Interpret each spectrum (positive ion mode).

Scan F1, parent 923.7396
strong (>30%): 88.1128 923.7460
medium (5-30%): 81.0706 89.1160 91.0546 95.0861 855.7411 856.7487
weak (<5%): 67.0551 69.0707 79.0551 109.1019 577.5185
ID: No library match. No formula scored well. Fragments with one fitting formula: 95.0861 C7H11+, 91.0546 C7H7+, 88.1128 C5H14N+, 81.0706 C6H9+. Elutes at 13.3 min.

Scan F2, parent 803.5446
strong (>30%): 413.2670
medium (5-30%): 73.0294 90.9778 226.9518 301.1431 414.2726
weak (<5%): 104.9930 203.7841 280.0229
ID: Tentative composition C48H76NaO8+. Likely class: Steroids and steroid derivatives. Confidence 0.72. Elutes at 16.7 min.
Fragment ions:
73.0294 C3H5O2+
301.1431 C16H22NaO4+
413.2670 C24H38NaO4+

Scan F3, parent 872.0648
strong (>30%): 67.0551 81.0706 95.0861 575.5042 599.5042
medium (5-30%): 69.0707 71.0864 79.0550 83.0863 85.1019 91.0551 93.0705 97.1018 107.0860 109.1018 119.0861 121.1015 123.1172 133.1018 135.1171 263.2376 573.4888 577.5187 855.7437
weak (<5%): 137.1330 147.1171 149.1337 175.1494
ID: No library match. No formula scored well. Fragments with one fitting formula: 135.1171 C10H15+, 133.1018 C10H13+, 123.1172 C9H15+, 121.1015 C9H13+, 119.0861 C9H11+, 109.1018 C8H13+, 107.0860 C8H11+, 97.1018 C7H13+, 95.0861 C7H11+, 93.0705 C7H9+, 91.0551 C7H7+, 85.1019 C6H13+, 83.0863 C6H11+, 81.0706 C6H9+, 79.0550 C6H7+, 71.0864 C5H11+, 69.0707 C5H9+, 67.0551 C5H7+. Elutes at 12.8 min.

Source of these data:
Organism or sample type: Homo sapiens
This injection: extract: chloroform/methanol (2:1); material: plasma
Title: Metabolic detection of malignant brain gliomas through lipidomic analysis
Tags: Malignant brain gliomas, Lipidomics
